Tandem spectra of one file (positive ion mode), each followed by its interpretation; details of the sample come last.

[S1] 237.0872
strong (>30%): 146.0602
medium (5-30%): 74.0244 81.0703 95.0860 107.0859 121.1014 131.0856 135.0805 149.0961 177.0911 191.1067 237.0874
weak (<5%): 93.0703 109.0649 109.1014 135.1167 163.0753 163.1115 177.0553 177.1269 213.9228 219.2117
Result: Tentative composition C11H13N2O4+. Confidence 0.68. RT = 1.0 min.
Assigned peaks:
- 74.0244: C2H4NO2+ (C9H9NO2 lost)
- 81.0703: C6H9+ (C5H4N2O4 lost)
- 93.0703: C7H9+ (C4H4N2O4 lost)
- 95.0860: C7H11+ (C4H2N2O4 lost)
- 107.0859: C8H11+ (C3H2N2O4 lost)
- 109.0649: C7H9O+ (C4H4N2O3 lost)
- 109.1014: C8H13+ (C3N2O4 lost)
- 121.1014: C9H13+ (C2N2O4 lost)
- 131.0856: C10H11+ (CH2N2O4 lost)
- 135.0805: C9H11O+ (C2H2N2O3 lost)
- 146.0602: C9H8NO+ (C2H5NO3 lost)
- 149.0961: C10H13O+ (CN2O3 lost)
- 163.0753: C10H11O2+ (CH2N2O2 lost)
- 177.0553: C10H9O3+ (CH4N2O lost)
- 237.0874: C11H13N2O4+ (precursor)
Structure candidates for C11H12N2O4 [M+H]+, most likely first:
- Formylkynurenine, NC(CC(=O)c1ccccc1NC=O)C(=O)O 0.26
- something else 0.74

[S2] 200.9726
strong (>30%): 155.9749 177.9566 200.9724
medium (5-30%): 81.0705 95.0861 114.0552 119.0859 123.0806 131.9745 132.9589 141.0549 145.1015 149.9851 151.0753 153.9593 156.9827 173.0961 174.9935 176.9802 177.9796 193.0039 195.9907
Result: Reads as inorganic or metal-containing ion. Confidence 0.80. RT = 1.0 min

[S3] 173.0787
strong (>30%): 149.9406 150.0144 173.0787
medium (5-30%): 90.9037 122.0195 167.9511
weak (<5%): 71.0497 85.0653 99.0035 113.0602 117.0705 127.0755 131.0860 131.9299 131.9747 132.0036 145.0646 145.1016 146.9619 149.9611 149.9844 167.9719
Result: Reads as inorganic or metal-containing ion. This scan alone may not settle the call. Confidence 0.78. RT = 1.1 min

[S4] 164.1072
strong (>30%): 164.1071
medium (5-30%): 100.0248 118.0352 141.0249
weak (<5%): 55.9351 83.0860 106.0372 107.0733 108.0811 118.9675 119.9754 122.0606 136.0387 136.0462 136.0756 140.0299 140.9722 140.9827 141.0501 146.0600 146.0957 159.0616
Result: Tentative composition C10H14NO+. RT = 1.2 min

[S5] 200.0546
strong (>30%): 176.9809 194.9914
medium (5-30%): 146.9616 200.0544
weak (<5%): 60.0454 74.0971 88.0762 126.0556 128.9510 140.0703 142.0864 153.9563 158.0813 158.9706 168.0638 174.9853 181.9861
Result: Tentative composition C7H7N5NaO+. Another ion of the same compound would help confirm this. RT = 1.2 min

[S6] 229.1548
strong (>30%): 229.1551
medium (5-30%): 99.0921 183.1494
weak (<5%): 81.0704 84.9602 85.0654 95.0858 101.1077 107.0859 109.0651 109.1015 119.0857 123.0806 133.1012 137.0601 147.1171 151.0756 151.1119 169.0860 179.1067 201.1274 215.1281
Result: Tentative composition C11H21N2O3+. Another ion of the same compound would help confirm this. Confidence 0.67. RT = 1.3 min.
Assigned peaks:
- 81.0704: C6H9+ (C5H12N2O3 lost)
- 85.0654: C5H9O+ (C6H12N2O2 lost)
- 95.0858: C7H11+ (C4H10N2O3 lost)
- 99.0921: C5H11N2+ (C6H10O3 lost)
- 101.1077: C5H13N2+ (C6H8O3 lost)
- 107.0859: C8H11+ (C3H10N2O3 lost)
- 109.0651: C7H9O+ (C4H12N2O2 lost)
- 109.1015: C8H13+ (C3H8N2O3 lost)
- 119.0857: C9H11+ (C2H10N2O3 lost)
- 123.0806: C8H11O+ (C3H10N2O2 lost)
- 133.1012: C10H13+ (CH8N2O3 lost)
- 137.0601: C8H9O2+ (C3H12N2O lost)
- 151.0756: C9H11O2+ (C2H10N2O lost)
- 151.1119: C10H15O+ (CH6N2O2 lost)
- 169.0860: C9H13O3+ (C2H8N2 lost)
- 183.1494: C10H19N2O+ (CH2O2 lost)
- 229.1551: C11H21N2O3+ (precursor)

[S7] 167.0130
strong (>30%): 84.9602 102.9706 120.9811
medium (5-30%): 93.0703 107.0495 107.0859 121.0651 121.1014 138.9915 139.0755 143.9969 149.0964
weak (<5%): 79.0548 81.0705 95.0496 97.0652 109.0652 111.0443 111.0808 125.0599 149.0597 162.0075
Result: Probably not a sample metabolite as such: calcium adduct ion, CaC5H7N2O2+. Confidence 0.54. RT = 1.3 min

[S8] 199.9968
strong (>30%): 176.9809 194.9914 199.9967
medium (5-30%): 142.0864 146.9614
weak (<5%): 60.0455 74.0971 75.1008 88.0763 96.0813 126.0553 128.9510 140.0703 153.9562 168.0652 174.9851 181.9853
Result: Reads as inorganic or metal-containing ion. Confidence 0.80. RT = 1.3 min

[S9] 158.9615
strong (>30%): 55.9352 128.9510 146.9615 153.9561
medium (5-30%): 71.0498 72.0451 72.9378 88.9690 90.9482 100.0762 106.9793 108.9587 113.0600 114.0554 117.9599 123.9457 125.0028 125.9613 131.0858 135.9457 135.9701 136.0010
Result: Probably not a sample metabolite as such: iron adduct ion, FeC3H5NO3+. Confidence 0.97. RT = 1.3 min

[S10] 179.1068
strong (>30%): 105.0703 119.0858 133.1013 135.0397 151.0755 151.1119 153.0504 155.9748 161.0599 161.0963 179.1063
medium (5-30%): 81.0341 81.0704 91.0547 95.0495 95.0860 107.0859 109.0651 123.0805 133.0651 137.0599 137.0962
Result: The ion is C11H15O2+. Confidence 1.00. RT = 1.3 min.
Assigned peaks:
- 81.0341: C5H5O+ (C6H10O lost)
- 81.0704: C6H9+ (C5H6O2 lost)
- 91.0547: C7H7+ (C4H8O2 lost)
- 95.0495: C6H7O+ (C5H8O lost)
- 95.0860: C7H11+ (C4H4O2 lost)
- 105.0703: C8H9+ (C3H6O2 lost)
- 107.0859: C8H11+ (C3H4O2 lost)
- 109.0651: C7H9O+ (C4H6O lost)
- 119.0858: C9H11+ (C2H4O2 lost)
- 123.0805: C8H11O+ (C3H4O lost)
- 133.0651: C9H9O+ (C2H6O lost)
- 133.1013: C10H13+ (CH2O2 lost)
- 137.0599: C8H9O2+ (C3H6 lost)
- 137.0962: C9H13O+ (C2H2O lost)
- 151.0755: C9H11O2+ (C2H4 lost)
- 151.1119: C10H15O+ (CO lost)
- 161.0963: C11H13O+ (H2O lost)
- 179.1063: C11H15O2+ (precursor)

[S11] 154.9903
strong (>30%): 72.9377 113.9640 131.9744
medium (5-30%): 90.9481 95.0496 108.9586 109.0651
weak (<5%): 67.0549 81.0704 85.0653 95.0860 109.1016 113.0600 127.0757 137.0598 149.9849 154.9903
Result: Reads as inorganic or metal-containing ion. Confidence 0.80. RT = 1.4 min

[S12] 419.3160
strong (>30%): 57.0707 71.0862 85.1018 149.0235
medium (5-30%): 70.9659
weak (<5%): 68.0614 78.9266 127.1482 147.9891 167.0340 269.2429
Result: C26H43O4+; most likely C26H42O4 as [M+H]+. No structure assigned. Likely class: Benzene and substituted derivatives. Confidence 0.98. RT = 1.5 min.
Assigned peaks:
- 57.0707: C4H9+
- 71.0862: C5H11+
- 85.1018: C6H13+
- 149.0235: C8H5O3+
- 167.0340: C8H7O4+
Structure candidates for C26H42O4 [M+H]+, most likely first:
- Diisononyl phthalate, CC(C)CCCCCCOC(=O)c1ccccc1C(=O)OCCCCCCC(C)C 0.30
- Bis(3,5,5-trimethylhexyl) phthalate, CC(CCOC(=O)c1ccccc1C(=O)OCCC(C)CC(C)(C)C)CC(C)(C)C 0.05
- bis(2,4-dimethylheptyl) benzene-1,2-dicarboxylate, CCCC(C)CC(C)COC(=O)c1ccccc1C(=O)OCC(C)CC(C)CCC 0.03
- something else 0.62

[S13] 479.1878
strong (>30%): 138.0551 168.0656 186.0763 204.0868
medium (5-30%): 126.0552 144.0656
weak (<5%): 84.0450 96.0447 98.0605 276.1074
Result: [M+H-H2O]+ of C19H32N2O13; probably (NAG)(NAM)-None, CC(=O)NC1C(OC2C(CO)OC(O)C(NC(C)=O)C2OC(C)C(=O)O)OC(CO)C(O)C1O or a near isomer. Likely class: Organooxygen compounds. Confidence 0.82. RT = 1.5 min.
Assigned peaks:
- 98.0605: C5H8NO+
- 126.0552: C6H8NO2+
- 138.0551: C7H8NO2+
- 144.0656: C6H10NO3+
- 168.0656: C8H10NO3+
- 186.0763: C8H12NO4+
- 204.0868: C8H14NO5+
Structure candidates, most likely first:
- (NAG)(NAM)-None, CC(=O)NC1C(OC2C(CO)OC(O)C(NC(C)=O)C2OC(C)C(=O)O)OC(CO)C(O)C1O as [M+H-H2O]+ 0.48
- (NAG)(anNAM)-None, CC(=O)NC1C(OC2C3COC(O3)C(NC(C)=O)C2OC(C)C(=O)O)OC(CO)C(O)C1O as [M+H]+ 0.07
- beta-MurNAc-(1->4)-GlcpNAc, CC(=O)NC1C(O)OC(CO)C(OC2OC(CO)C(O)C(OC(C)C(=O)O)C2NC(C)=O)C1O as [M+H-H2O]+ 0.07
- CC(=O)NC1C(OC(=O)C(C)OC2C(O)C(CO)OC(O)C2NC(C)=O)OC(CO)C(O)C1O as [M+H-H2O]+ 0.03
- something else 0.35

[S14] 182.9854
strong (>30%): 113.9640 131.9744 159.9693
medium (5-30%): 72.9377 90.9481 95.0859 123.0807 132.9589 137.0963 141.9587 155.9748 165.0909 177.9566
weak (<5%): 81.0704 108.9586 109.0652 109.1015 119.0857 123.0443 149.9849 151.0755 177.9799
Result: Probably not a sample metabolite as such: iron adduct ion, FeC5H7N2O2+. This scan alone may not settle the call. Confidence 0.89. RT = 1.5 min

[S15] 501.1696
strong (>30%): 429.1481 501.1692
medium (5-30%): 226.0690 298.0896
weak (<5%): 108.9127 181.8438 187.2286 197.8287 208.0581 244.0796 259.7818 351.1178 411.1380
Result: Likely (NAG)(anNAM)-None, CC(=O)NC1C(OC2C3COC(O3)C(NC(C)=O)C2OC(C)C(=O)O)OC(CO)C(O)C1O (C19H30N2O12, [M+Na]+). Confidence 0.77. RT = 1.5 min.
Assigned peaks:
- 208.0581: C8H11NNaO4+
- 226.0690: C8H13NNaO5+
- 244.0796: C8H15NNaO6+
- 351.1178: C14H20N2NaO7+ (C5H10O5 lost)
- 411.1380: C16H24N2NaO9+ (C3H6O3 lost)
- 429.1481: C16H26N2NaO10+ (C3H4O2 lost)
- 501.1692: C19H30N2NaO12+ (precursor)
Structure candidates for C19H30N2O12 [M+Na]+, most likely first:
- (NAG)(anNAM)-None, CC(=O)NC1C(OC2C3COC(O3)C(NC(C)=O)C2OC(C)C(=O)O)OC(CO)C(O)C1O 0.77
- something else 0.23

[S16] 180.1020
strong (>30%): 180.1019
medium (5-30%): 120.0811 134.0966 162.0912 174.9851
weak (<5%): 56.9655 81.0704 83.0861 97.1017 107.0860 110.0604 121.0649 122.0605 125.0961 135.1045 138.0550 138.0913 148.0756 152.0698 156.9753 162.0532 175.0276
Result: C10H14NO2+; most likely C10H13NO2 as [M+H]+. No structure assigned. Confidence 0.89. RT = 1.6 min.
Assigned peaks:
- 83.0861: C6H11+ (C4H3NO2 lost)
- 97.1017: C7H13+ (C3HNO2 lost)
- 120.0811: C8H10N+ (C2H4O2 lost)
- 122.0605: C7H8NO+ (C3H6O lost)
- 134.0966: C9H12N+ (CH2O2 lost)
- 138.0550: C7H8NO2+ (C3H6 lost)
- 162.0912: C10H12NO+ (H2O lost)
- 180.1019: C10H14NO2+ (precursor)
Structure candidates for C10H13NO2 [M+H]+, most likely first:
- N-Methylphenylalanine, CNC(Cc1ccccc1)C(=O)O 0.44
- something else 0.56

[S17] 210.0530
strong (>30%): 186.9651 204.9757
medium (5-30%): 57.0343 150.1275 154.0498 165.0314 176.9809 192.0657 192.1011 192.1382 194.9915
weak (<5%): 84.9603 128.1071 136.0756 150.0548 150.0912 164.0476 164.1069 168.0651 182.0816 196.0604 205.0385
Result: Mass differences fit CH3NO to 165.0314. RT = 1.7 min

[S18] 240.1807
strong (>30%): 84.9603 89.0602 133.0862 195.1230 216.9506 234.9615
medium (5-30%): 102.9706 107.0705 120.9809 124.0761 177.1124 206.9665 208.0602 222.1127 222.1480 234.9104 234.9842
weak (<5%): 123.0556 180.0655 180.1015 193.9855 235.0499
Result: C10H26NO5+; most likely C10H22O5 as [M+NH4]+. No structure assigned. Some main peaks are unassigned, so the spectrum may be mixed. RT = 1.7 min

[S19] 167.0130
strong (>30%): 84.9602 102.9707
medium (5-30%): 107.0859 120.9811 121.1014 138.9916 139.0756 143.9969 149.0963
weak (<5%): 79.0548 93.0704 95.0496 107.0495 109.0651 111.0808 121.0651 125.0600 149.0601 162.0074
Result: Reads as inorganic or metal-containing ion. Confidence 0.80. RT = 1.7 min

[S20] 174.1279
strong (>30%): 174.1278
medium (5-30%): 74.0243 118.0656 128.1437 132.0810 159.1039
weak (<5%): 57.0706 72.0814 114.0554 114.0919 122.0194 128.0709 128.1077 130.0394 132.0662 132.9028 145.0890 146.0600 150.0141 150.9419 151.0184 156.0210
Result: C12H16N+; most likely C12H15N as [M+H]+. No structure assigned. RT = 1.8 min

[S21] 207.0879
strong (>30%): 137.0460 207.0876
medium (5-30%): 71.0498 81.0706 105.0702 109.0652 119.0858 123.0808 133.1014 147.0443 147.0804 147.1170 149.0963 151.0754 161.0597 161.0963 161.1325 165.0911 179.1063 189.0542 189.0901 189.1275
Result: C9H11N4O2+; most likely C9H10N4O2 as [M+H]+. No structure assigned. Likely class: Imidazopyrimidines. This scan alone may not settle the call. Confidence 0.89. RT = 1.8 min.
Assigned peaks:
- 71.0498: C4H7O+ (C5H4N4O lost)
- 81.0706: C6H9+ (C3H2N4O2 lost)
- 109.0652: C7H9O+ (C2H2N4O lost)
- 137.0460: C5H5N4O+ (C4H6O lost)
- 147.0804: C8H9N3+•
- 207.0876: C9H11N4O2+ (precursor)
Structure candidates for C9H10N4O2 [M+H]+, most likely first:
- CC(=O)CCn1cnc2c(=O)[nH]cnc21 (in silico) 0.12
- CC(=O)CCn1cnc2nc[nH]c(=O)c21 (in silico) 0.07
- 9-(oxolan-2-yl)-1H-purin-6-one, O=c1[nH]cnc2c1ncn2C1CCCO1 0.04
- something else 0.77

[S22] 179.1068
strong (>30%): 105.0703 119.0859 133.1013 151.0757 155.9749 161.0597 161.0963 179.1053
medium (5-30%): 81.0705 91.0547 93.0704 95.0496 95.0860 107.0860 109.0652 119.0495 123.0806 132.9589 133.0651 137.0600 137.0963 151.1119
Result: Mass differences fit H2O to 161.0963, C2H4 to 151.0757, CH2O2 to 133.1013, C2H4O2 to 119.0859. Small ions: 161.0963 C11H13O+, 151.1119 C10H15O+, 137.0963 C9H13O+, 133.1013 C10H13+, 123.0806 C8H11O+, 119.0859 C9H11+, 109.0652 C7H9O+, 107.0860 C8H11+, 105.0703 C8H9+, 95.0860 C7H11+, 95.0496 C6H7O+, 93.0704 C7H9+, 91.0547 C7H7+, 81.0705 C6H9+. Possible markers: 91.0547 (benzyl or tropylium). RT = 1.8 min

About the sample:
Source given for the study: environmental samples
Material: algae extract
Method: laboratory 7
Extract: PPL solid-phase extraction
Study: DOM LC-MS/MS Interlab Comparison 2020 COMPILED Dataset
